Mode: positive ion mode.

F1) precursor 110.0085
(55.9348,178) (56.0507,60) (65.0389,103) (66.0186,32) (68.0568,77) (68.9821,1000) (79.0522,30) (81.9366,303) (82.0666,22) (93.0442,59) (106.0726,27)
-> Likely inorganic or metal-containing ion.

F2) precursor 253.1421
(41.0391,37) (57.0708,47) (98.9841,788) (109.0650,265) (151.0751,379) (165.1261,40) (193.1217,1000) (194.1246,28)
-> Tentative composition C14H21O4+.
Peak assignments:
- 57.0708 C4H9+
- 109.0650 C7H9O+
- 151.0751 C9H11O2+
- 193.1217 C12H17O2+

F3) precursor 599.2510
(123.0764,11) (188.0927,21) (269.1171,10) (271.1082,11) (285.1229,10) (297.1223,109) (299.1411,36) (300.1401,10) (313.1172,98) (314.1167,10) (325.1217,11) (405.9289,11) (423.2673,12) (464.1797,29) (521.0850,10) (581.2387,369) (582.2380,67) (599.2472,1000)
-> C33H35N4O7+; most likely C33H34N4O7 as [M+H]+. No structure assigned.
Peak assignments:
- 297.1223 C17H17N2O3+
- 313.1172 C17H17N2O4+
- 464.1797 C25H26N3O6+
- 581.2387 C33H33N4O6+
- 599.2472 precursor

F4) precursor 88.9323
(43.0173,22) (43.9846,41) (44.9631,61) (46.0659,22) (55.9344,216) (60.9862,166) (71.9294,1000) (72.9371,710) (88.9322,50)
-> Likely inorganic or metal-containing ion.

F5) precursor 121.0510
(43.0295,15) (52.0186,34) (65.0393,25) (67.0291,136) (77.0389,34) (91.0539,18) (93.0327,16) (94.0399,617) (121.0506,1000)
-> [M+H]+ of C5H4N4, probably Purine, c1ncc2nc[nH]c2n1.
Peak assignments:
- 52.0186 C3H2N+
- 67.0291 C3H3N2+
- 94.0399 C4H4N3+
- 121.0506 precursor
Possible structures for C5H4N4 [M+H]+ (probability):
- Purine, c1ncc2nc[nH]c2n1: 85%
- other: 15%

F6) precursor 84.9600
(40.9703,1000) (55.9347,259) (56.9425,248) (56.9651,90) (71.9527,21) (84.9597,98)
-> Likely inorganic or metal-containing ion.

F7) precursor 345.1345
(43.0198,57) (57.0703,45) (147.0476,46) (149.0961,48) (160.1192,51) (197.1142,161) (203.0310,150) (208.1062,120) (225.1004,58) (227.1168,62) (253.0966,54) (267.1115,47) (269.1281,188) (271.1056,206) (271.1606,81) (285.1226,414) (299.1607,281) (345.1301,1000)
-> Small ions: 149.0961 C10H13O+, 57.0703 C4H9+.

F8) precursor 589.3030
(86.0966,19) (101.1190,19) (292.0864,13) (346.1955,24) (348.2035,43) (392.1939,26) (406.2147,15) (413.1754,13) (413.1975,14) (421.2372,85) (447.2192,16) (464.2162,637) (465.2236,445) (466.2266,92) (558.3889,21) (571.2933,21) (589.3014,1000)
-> C33H41N4O6+; most likely C33H40N4O6 as [M+H]+. No structure assigned.
Peak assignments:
- 464.2162 C26H30N3O5+
- 465.2236 C26H31N3O5+•
- 589.3014 precursor
Possible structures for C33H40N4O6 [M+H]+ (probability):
- CC=C1C(=CC2=NC(=Cc3[nH]c(CC4NC(=O)C(CC)=C4C)c(C)c3CCC(=O)O)C(CCC(=O)O)=C2C)NC(=O)C1C (in silico): 13%
- other: 87%

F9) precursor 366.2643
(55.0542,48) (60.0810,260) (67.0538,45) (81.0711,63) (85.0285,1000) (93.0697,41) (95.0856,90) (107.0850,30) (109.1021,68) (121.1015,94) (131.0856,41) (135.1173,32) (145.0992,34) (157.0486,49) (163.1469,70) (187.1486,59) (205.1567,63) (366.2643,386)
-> A weak lead: CAR 14:3, C21H35NO4, [M+H]+.
Peak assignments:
- 55.0542 C4H7+
- 60.0810 C3H10N+
- 67.0538 C5H7+
- 85.0285 C4H5O2+
- 93.0697 C7H9+
- 95.0856 C7H11+
- 121.1015 C9H13+
- 131.0856 C10H11+
- 157.0486 C7H9O4+
- 187.1486 C14H19+
- 366.2643 precursor

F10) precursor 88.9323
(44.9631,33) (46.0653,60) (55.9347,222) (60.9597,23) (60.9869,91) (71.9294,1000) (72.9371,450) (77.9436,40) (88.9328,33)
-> Likely inorganic or metal-containing ion.

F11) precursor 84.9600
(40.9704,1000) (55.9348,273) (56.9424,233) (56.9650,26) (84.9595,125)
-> Likely inorganic or metal-containing ion.

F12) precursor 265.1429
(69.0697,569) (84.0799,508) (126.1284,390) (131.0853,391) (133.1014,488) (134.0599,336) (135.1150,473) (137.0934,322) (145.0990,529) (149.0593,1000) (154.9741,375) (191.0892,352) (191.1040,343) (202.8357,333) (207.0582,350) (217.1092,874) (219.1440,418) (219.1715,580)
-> Small ions: 133.1014 C10H13+, 131.0853 C10H11+, 84.0799 C5H10N+, 69.0697 C5H9+. Commonly read as 84.0799 (lysine or pipecolate immonium), though other structures fit.

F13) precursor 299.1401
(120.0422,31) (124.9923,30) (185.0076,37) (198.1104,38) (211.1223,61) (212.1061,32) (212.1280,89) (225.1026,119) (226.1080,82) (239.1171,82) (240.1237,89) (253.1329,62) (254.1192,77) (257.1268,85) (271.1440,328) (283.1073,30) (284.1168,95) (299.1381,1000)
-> Losses from the precursor: CO to 271.1440, CH3NO to 254.1192, CH2O2 to 253.1329. Ranked ion formulas (unconfirmed): C17H19N2O3+ (50% of fragment height). Top candidate: [M+H]+ of C17H18N2O3. Under C17H19N2O3+: fragment formulas: 283.1073 C16H15N2O3+, 271.1440 C16H19N2O2+, 253.1329 C16H17N2O+, 239.1171 C15H15N2O+, 225.1026 C14H13N2O+, 212.1061 C14H14NO+, 211.1223 C14H15N2+.

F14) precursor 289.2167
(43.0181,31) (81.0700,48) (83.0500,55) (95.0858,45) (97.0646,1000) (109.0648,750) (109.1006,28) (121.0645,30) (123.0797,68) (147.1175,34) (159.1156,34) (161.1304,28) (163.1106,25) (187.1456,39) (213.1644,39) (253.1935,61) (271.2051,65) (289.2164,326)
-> Tentatively Testosterone, CC12CCC(=O)C=C1CCC1C2CCC2(C)C(O)CCC12 (C19H28O2, [M+H]+). Class: Steroids and steroid derivatives.
Peak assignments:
- 81.0700 C6H9+
- 83.0500 C5H7O+
- 95.0858 C7H11+
- 97.0646 C6H9O+
- 109.0648 C7H9O+
- 123.0797 C8H11O+
- 271.2051 C19H27O+
- 289.2164 precursor
Possible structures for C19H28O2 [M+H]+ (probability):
- Testosterone, CC12CCC(=O)C=C1CCC1C2CCC2(C)C(O)CCC12: 63%
- CC1CC2C(CCC3=CC(=O)CCC32C)C2CCC(O)C12: 4%
- other: 33%

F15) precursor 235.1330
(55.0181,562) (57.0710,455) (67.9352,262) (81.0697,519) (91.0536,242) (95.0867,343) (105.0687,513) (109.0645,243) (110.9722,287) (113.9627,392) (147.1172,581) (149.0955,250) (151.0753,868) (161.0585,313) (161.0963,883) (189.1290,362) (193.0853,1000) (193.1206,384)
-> Ion formula C14H19O3+; adduct and structure open.

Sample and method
Organism or sample type: Homo sapiens
MS platform: 6545 Q-TOF LC/MS
Dose: 40 uL injection
Project: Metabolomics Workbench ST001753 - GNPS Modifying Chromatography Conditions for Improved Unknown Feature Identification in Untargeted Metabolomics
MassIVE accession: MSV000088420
